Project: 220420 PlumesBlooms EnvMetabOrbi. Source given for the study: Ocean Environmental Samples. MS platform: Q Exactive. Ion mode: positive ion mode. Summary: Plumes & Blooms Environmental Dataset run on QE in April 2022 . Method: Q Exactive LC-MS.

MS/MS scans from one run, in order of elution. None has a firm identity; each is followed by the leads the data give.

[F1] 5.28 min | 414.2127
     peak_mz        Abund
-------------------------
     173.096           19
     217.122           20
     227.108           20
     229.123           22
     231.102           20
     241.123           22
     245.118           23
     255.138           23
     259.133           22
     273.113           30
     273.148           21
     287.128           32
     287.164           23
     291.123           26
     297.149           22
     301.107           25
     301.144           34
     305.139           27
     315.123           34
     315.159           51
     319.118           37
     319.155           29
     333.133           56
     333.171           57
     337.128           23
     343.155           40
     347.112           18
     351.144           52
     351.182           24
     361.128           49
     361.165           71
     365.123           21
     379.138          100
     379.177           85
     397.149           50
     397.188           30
Likely formula C20H28O8 ([M+NH4]+, ion C20H32NO8+). (p = 0.97).
Fragment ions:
  173.096 C12H13O+
  217.122 C14H17O2+
  227.108 C15H15O2+
  255.138 C17H19O2+
  273.148 C17H21O3+
  287.128 C17H19O4+
  287.164 C18H23O3+
  297.149 C19H21O3+
  301.107 C17H17O5+
  301.144 C18H21O4+
  305.139 C17H21O5+
  315.123 C18H19O5+ (C2H13NO3 lost)
  315.159 C19H23O4+ (CH9NO4 lost)
  319.118 C17H19O6+ (C3H13NO2 lost)
  319.155 C18H23O5+ (C2H9NO3 lost)
  333.133 C18H21O6+ (C2H11NO2 lost)
  333.171 C19H25O5+ (CH7NO3 lost)
  337.128 C17H21O7+ (C3H11NO lost)
  343.155 C20H23O5+ (H9NO3 lost)
  351.144 C18H23O7+ (C2H9NO lost)
  361.165 C20H25O6+ (2 H2O + NH3 lost)

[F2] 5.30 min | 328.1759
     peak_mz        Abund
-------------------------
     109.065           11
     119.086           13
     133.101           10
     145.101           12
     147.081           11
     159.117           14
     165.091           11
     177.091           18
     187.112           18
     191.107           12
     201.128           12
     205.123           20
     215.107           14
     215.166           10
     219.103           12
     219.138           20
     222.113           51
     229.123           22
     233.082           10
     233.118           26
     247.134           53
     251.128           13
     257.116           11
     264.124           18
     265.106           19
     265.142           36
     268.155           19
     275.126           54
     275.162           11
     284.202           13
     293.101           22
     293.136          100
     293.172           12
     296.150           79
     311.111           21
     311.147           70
The ion is C16H26NO6+. (p = 1.00).
Fragment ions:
  109.065 C7H9O+
  119.086 C9H11+
  133.101 C10H13+
  145.101 C11H13+
  147.081 C10H11O+
  159.117 C12H15+
  165.091 C10H13O2+
  177.091 C11H13O2+
  187.112 C13H15O+
  191.107 C12H15O2+
  201.128 C14H17O+
  205.123 C13H17O2+
  215.107 C14H15O2+
  219.103 C13H15O3+
  219.138 C14H19O2+
  222.113 C12H16NO3+
  229.123 C15H17O2+ (CH9NO4 lost)
  233.118 C14H17O3+ (C2H9NO3 lost)
  247.134 C15H19O3+ (CH7NO3 lost)
  251.128 C14H19O4+ (C2H7NO2 lost)
  264.124 C14H18NO4+ (C2H8O2 lost)
  268.155 C14H22NO4+ (C2H4O2 lost)
  296.150 C15H22NO5+ (CH4O lost)

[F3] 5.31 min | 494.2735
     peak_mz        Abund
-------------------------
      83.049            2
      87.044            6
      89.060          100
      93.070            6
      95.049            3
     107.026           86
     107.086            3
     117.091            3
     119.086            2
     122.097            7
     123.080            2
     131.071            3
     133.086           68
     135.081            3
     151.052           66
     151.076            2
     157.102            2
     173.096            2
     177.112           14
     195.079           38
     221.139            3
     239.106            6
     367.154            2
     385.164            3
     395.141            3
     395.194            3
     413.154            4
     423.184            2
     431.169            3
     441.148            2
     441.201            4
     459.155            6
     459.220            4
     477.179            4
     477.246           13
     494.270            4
[M+NH4]+ of C20H41ClO10; best candidate, uncertain: OCCOCCOCCOCCOCCOCCOCCOCCOCCOCCCl. Likely class: Organooxygen compounds. (p = 0.66).
Fragment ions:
  87.044 C4H7O2+
  89.060 C4H9O2+
  93.070 C7H9+
  107.026 C4H8ClO+
  133.086 C6H13O3+
  151.052 C6H12ClO2+
  177.112 C8H17O4+
  195.079 C8H16ClO3+
  477.246 C20H42ClO10+ (NH3 lost)
  494.270 C20H45ClNO10+ (precursor)
Possible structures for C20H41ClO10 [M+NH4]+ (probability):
  OCCOCCOCCOCCOCCOCCOCCOCCOCCOCCCl 0.66
  not listed 0.34

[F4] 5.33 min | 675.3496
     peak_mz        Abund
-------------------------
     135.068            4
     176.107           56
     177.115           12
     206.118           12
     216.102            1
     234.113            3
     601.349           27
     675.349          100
Losses from the precursor: C2H2O3 to 601.349. Formula candidates: C35H51N2O11+ 0.28. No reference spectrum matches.

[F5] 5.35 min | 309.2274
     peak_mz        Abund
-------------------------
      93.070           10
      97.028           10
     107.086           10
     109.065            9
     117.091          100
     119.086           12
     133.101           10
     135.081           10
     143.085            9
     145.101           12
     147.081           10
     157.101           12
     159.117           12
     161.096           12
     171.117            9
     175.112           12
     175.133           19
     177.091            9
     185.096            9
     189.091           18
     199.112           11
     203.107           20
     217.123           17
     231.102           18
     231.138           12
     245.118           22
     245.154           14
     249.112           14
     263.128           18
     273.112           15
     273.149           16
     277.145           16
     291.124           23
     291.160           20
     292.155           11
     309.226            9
Likely formula C15H32O6 ([M+H]+, ion C15H33O6+). Much of the strong signal is not assigned to this ion.

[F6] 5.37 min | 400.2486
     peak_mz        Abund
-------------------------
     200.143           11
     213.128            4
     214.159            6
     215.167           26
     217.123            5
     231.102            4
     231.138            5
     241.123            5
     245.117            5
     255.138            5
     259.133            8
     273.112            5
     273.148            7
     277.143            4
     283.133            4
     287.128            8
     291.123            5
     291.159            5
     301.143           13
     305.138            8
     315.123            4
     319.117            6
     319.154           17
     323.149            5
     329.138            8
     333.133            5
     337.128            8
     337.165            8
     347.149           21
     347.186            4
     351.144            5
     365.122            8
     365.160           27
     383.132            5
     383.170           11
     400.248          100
Formula: undetermined. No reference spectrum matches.

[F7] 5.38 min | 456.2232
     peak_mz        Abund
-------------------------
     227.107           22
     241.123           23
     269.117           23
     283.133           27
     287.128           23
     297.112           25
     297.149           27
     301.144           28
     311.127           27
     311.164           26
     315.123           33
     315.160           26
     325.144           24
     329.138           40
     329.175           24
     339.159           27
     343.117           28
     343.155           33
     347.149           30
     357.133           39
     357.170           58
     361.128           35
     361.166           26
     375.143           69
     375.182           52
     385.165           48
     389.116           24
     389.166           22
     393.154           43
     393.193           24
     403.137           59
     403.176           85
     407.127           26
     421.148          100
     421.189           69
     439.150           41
Likely formula C22H30O9 ([M+NH4]+, ion C22H34NO9+). (p = 0.95).
Fragment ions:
  227.107 C15H15O2+
  241.123 C16H17O2+
  297.149 C19H21O3+
  311.127 C19H19O4+
  311.164 C20H23O3+
  315.160 C19H23O4+
  325.144 C20H21O4+
  329.138 C19H21O5+
  329.175 C20H25O4+
  339.159 C21H23O4+
  343.117 C19H19O6+
  343.155 C20H23O5+
  347.149 C19H23O6+
  357.170 C21H25O5+ (CH9NO4 lost)
  361.128 C19H21O7+ (C3H13NO2 lost)
  361.166 C20H25O6+ (C2H9NO3 lost)
  375.143 C20H23O7+ (C2H11NO2 lost)
  375.182 C21H27O6+ (CH7NO3 lost)
  385.165 C22H25O6+ (H9NO3 lost)
  393.154 C20H25O8+ (C2H9NO lost)
  403.176 C22H27O7+ (2 H2O + NH3 lost)

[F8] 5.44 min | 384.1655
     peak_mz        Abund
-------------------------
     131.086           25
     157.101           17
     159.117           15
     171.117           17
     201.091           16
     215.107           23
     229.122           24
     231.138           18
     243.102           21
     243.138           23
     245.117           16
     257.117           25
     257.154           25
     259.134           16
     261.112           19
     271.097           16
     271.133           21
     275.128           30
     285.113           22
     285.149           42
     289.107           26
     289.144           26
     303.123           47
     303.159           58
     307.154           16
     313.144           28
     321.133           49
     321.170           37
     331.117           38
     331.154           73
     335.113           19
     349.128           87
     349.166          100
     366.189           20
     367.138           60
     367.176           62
Likely formula C18H22O8 ([M+NH4]+, ion C18H26NO8+). (p = 0.98).
Fragment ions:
  131.086 C10H11+
  157.101 C12H13+
  159.117 C12H15+
  171.117 C13H15+
  201.091 C13H13O2+
  215.107 C14H15O2+
  229.122 C15H17O2+
  231.138 C15H19O2+
  243.102 C15H15O3+
  243.138 C16H19O2+
  245.117 C15H17O3+
  257.117 C16H17O3+
  257.154 C17H21O2+
  259.134 C16H19O3+
  261.112 C15H17O4+
  271.097 C16H15O4+
  271.133 C17H19O3+
  275.128 C16H19O4+
  285.113 C17H17O4+ (CH9NO4 lost)
  289.107 C16H17O5+ (C2H9NO3 lost)
  289.144 C17H21O4+ (CH5NO4 lost)
  303.123 C17H19O5+ (CH7NO3 lost)
  307.154 C17H23O5+ (CH3NO3 lost)
  321.133 C17H21O6+ (CH5NO2 lost)
  331.117 C18H19O6+ (2 H2O + NH3 lost)
  335.113 C17H19O7+ (CH7NO lost)
  349.128 C18H21O7+ (H2O + NH3 lost)
  367.138 C18H23O8+ (NH3 lost)

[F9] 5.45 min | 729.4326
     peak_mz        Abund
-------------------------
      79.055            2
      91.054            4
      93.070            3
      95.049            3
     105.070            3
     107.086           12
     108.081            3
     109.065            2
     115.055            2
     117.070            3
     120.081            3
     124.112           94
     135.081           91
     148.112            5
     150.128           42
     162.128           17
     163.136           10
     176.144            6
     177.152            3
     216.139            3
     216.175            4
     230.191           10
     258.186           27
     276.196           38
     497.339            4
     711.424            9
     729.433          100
Tentative composition C40H61N2O10+. (p = 0.56).
Fragment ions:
  91.054 C7H7+
  107.086 C8H11+
  124.112 C8H14N+
  135.081 C9H11O+
  148.112 C10H14N+
  150.128 C10H16N+
  162.128 C11H16N+
  163.136 C11H17N+•
  176.144 C12H18N+
  216.175 C15H22N+
  230.191 C16H24N+
  258.186 C17H24NO+
  276.196 C17H26NO2+
  497.339 C30H45N2O4+
  711.424 C40H59N2O9+ (H2O lost)
  729.433 C40H61N2O10+ (precursor)

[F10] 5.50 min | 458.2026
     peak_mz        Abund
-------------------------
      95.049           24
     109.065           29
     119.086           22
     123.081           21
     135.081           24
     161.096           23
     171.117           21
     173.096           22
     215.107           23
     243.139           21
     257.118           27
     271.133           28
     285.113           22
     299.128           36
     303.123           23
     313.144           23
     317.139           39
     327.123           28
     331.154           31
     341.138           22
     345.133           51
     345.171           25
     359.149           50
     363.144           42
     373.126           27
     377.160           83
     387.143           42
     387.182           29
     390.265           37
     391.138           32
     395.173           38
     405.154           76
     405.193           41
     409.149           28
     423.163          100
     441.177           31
Likely formula C21H28O10 ([M+NH4]+, ion C21H32NO10+). (p = 0.95).
Fragment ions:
  95.049 C6H7O+
  109.065 C7H9O+
  119.086 C9H11+
  123.081 C8H11O+
  135.081 C9H11O+
  161.096 C11H13O+
  171.117 C13H15+
  173.096 C12H13O+
  215.107 C14H15O2+
  243.139 C16H19O2+
  299.128 C18H19O4+
  313.144 C19H21O4+
  317.139 C18H21O5+
  327.123 C19H19O5+
  331.154 C19H23O5+
  341.138 C20H21O5+
  345.133 C19H21O6+
  345.171 C20H25O5+
  359.149 C20H23O6+ (CH9NO4 lost)
  363.144 C19H23O7+ (C2H9NO3 lost)
  377.160 C20H25O7+ (CH7NO3 lost)
  391.138 C20H23O8+ (CH9NO2 lost)
  405.154 C21H25O8+ (2 H2O + NH3 lost)
  409.149 C20H25O9+ (CH7NO lost)

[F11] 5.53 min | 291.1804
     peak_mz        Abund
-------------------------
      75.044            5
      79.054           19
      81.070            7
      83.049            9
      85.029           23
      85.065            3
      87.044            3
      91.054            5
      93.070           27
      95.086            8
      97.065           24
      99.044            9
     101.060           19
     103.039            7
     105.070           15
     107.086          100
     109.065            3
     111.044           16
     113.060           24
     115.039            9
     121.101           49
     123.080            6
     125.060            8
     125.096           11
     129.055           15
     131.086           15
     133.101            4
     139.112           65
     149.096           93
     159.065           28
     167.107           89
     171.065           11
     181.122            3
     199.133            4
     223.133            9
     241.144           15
Likely formula C14H26O6 ([M+H]+, ion C14H27O6+). (p = 0.88).
Fragment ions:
  75.044 C3H7O2+
  79.054 C6H7+
  81.070 C6H9+
  83.049 C5H7O+
  85.029 C4H5O2+
  91.054 C7H7+
  93.070 C7H9+
  95.086 C7H11+
  97.065 C6H9O+
  99.044 C5H7O2+
  101.060 C5H9O2+
  103.039 C4H7O3+
  105.070 C8H9+
  107.086 C8H11+
  111.044 C6H7O2+
  113.060 C6H9O2+
  115.039 C5H7O3+
  121.101 C9H13+
  123.080 C8H11O+
  125.060 C7H9O2+
  125.096 C8H13O+
  129.055 C6H9O3+
  131.086 C10H11+
  133.101 C10H13+
  139.112 C9H15O+
  149.096 C10H13O+
  159.065 C7H11O4+
  199.133 C11H19O3+ (C3H8O3 lost)
  223.133 C13H19O3+ (CH8O3 lost)
  241.144 C13H21O4+ (CH6O2 lost)

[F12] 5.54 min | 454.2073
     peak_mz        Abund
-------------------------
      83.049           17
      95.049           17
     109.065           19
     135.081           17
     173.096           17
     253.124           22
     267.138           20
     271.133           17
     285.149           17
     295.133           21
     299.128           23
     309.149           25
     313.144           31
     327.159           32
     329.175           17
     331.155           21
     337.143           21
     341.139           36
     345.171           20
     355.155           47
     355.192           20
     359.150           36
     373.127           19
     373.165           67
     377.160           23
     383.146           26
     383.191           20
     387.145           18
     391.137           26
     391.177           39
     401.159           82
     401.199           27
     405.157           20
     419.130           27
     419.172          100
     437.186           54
Likely formula C22H28O9 ([M+NH4]+, ion C22H32NO9+). Likely class: Prenol lipids. (p = 0.95).
Fragment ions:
  83.049 C5H7O+
  95.049 C6H7O+
  109.065 C7H9O+
  135.081 C9H11O+
  173.096 C12H13O+
  271.133 C17H19O3+
  285.149 C18H21O3+
  295.133 C19H19O3+
  309.149 C20H21O3+
  313.144 C19H21O4+
  327.159 C20H23O4+
  329.175 C20H25O4+
  331.155 C19H23O5+
  337.143 C21H21O4+
  341.139 C20H21O5+
  345.171 C20H25O5+
  355.155 C21H23O5+ (CH9NO4 lost)
  359.150 C20H23O6+ (C2H9NO3 lost)
  373.165 C21H25O6+ (CH7NO3 lost)
  377.160 C20H25O7+ (C2H7NO2 lost)
  387.145 C21H23O7+ (CH9NO2 lost)
  391.177 C21H27O7+ (CH5NO2 lost)
  401.159 C22H25O7+ (2 H2O + NH3 lost)

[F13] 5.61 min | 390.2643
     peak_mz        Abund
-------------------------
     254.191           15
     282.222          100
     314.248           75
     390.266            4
Likely formula C23H35NO4 ([M+H]+, ion C23H36NO4+). (p = 0.74).
Fragment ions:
  254.191 C18H24N+
  282.222 C20H28N+
  314.248 C21H32NO+ (C2H4O3 lost)
  390.266 C23H36NO4+ (precursor)

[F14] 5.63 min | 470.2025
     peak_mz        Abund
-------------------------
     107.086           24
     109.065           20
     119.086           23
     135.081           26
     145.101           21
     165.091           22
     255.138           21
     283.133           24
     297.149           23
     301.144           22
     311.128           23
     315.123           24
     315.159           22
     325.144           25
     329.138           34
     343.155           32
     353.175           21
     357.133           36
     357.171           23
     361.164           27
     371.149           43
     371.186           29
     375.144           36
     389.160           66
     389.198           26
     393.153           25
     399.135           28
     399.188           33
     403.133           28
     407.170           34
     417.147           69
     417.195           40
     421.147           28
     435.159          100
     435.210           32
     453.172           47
Likely formula C22H28O10 ([M+NH4]+, ion C22H32NO10+). (p = 0.94).
Fragment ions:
  107.086 C8H11+
  109.065 C7H9O+
  119.086 C9H11+
  135.081 C9H11O+
  145.101 C11H13+
  165.091 C10H13O2+
  255.138 C17H19O2+
  297.149 C19H21O3+
  301.144 C18H21O4+
  311.128 C19H19O4+
  315.159 C19H23O4+
  325.144 C20H21O4+
  329.138 C19H21O5+
  343.155 C20H23O5+
  357.133 C20H21O6+
  357.171 C21H25O5+
  361.164 C20H25O6+
  371.149 C21H23O6+ (CH9NO4 lost)
  375.144 C20H23O7+ (C2H9NO3 lost)
  389.160 C21H25O7+ (CH7NO3 lost)
  407.170 C21H27O8+ (CH5NO2 lost)

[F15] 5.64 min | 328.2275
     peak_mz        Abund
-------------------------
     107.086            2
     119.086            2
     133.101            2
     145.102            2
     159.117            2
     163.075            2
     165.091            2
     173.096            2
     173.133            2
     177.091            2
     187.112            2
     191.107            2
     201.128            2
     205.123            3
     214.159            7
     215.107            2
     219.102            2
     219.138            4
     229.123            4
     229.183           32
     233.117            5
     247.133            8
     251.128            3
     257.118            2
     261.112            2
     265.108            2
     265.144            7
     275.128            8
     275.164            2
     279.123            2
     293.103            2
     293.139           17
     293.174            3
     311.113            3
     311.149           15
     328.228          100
Tentative composition C21H30NO2+.
